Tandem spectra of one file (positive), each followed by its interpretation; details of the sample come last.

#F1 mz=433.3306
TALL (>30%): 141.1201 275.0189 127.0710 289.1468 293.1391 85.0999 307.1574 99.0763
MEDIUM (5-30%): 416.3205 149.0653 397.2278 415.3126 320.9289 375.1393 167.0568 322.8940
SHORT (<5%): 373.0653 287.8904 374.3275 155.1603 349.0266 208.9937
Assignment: Tentative composition C27H45O4+. This scan alone may not settle the call. Some main peaks are unassigned, so the spectrum may be mixed. RT = 14.0 min

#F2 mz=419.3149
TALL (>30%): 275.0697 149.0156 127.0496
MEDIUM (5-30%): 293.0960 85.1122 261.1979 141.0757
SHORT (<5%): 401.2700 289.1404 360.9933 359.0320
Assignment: Tentative composition C26H43O4+. This scan alone may not settle the call. Some main peaks are unassigned, so the spectrum may be mixed. RT = 14.5 min

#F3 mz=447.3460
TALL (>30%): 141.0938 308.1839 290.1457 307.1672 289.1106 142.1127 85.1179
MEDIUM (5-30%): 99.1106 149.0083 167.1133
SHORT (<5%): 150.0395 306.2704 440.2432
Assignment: Tentative composition C28H47O4+. This scan alone may not settle the call. Some main peaks are unassigned, so the spectrum may be mixed. RT = 14.9 min

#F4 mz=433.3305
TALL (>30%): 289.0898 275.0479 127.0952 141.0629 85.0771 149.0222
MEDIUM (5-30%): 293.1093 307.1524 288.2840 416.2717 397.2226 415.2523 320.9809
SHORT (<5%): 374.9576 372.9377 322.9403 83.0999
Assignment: Tentative composition C27H45O4+. This scan alone may not settle the call. Some main peaks are unassigned, so the spectrum may be mixed. RT = 15.7 min

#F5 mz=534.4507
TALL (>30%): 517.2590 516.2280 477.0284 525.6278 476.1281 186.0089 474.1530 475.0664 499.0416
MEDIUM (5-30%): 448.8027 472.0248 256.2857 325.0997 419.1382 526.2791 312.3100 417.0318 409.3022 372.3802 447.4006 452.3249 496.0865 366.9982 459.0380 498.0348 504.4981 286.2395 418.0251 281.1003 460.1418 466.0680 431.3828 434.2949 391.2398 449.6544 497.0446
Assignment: Composition C33H60NO4+; not identified further. This scan alone may not settle the call. Some main peaks are unassigned, so the spectrum may be mixed. RT = 15.6 min

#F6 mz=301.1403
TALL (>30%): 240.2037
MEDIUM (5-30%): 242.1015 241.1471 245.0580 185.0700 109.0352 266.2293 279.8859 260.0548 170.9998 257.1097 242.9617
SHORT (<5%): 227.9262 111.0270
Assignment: Composition C16H22NaO4+; not identified further. This ion alone may not settle the call. RT = 14.6 min

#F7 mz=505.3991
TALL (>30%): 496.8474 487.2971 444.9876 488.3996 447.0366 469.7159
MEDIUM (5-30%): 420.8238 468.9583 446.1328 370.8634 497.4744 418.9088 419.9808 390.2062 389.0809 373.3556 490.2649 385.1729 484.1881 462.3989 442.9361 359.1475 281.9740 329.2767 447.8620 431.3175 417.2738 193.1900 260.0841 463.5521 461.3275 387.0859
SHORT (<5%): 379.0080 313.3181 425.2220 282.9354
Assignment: Tentative composition C30H53N2O4+. This scan alone may not settle the call. Some main peaks are unassigned, so the spectrum may be mixed. RT = 14.9 min

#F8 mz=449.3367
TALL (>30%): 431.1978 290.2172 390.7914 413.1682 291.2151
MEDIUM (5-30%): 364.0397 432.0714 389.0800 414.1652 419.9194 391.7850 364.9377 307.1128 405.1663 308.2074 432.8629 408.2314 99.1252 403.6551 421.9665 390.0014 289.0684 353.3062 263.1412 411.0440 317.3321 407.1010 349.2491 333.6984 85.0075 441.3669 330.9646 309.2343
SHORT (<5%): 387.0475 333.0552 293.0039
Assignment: Tentative composition C26H45N2O4+. This scan alone may not settle the call. Some main peaks are unassigned, so the spectrum may be mixed. RT = 12.9 min

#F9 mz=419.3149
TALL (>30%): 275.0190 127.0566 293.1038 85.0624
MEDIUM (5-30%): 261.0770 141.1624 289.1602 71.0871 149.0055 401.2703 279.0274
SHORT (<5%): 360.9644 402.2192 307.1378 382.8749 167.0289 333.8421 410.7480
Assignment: Composition C26H43O4+; not identified further. This scan alone may not settle the call. Some main peaks are unassigned, so the spectrum may be mixed. RT = 13.1 min

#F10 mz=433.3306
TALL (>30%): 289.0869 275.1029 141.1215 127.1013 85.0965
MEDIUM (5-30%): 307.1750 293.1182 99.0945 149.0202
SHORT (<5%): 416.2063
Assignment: Composition C27H45O4+; not identified further. This scan alone may not settle the call. Some main peaks are unassigned, so the spectrum may be mixed. RT = 14.8 min

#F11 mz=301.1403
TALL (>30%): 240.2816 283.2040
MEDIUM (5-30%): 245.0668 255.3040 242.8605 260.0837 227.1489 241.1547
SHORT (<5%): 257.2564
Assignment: Composition C16H22NaO4+; not identified further. This ion alone may not settle the call. RT = 13.9 min

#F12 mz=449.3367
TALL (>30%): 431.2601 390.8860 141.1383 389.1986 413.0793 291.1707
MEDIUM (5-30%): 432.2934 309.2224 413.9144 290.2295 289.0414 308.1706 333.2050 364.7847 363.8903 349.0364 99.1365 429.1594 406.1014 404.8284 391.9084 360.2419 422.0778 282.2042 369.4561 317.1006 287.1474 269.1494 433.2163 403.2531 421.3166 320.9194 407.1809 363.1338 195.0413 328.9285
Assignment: Tentative composition C26H45N2O4+. This scan alone may not settle the call. Some main peaks are unassigned, so the spectrum may be mixed. RT = 13.3 min

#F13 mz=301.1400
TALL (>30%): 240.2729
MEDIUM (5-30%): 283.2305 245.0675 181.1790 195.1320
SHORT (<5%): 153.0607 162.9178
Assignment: Composition C16H22NaO4+; not identified further. This ion alone may not settle the call. RT = 15.6 min

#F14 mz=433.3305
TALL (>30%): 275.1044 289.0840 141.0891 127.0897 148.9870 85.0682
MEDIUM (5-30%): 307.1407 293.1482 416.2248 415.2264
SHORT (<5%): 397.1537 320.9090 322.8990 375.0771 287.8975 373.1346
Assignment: Tentative composition C27H45O4+. This scan alone may not settle the call. Some main peaks are unassigned, so the spectrum may be mixed. RT = 15.4 min

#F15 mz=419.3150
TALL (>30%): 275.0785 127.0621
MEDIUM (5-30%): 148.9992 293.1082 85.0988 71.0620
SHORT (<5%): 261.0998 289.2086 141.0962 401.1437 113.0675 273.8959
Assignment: Tentative composition C26H43O4+. This scan alone may not settle the call. Some main peaks are unassigned, so the spectrum may be mixed. RT = 14.2 min

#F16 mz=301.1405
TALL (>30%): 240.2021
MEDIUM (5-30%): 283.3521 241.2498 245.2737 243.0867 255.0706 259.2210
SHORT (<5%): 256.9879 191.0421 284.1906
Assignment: Composition C16H22NaO4+; not identified further. This ion alone may not settle the call. RT = 13.5 min

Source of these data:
Acquired on: LTQ Velos ETD
Study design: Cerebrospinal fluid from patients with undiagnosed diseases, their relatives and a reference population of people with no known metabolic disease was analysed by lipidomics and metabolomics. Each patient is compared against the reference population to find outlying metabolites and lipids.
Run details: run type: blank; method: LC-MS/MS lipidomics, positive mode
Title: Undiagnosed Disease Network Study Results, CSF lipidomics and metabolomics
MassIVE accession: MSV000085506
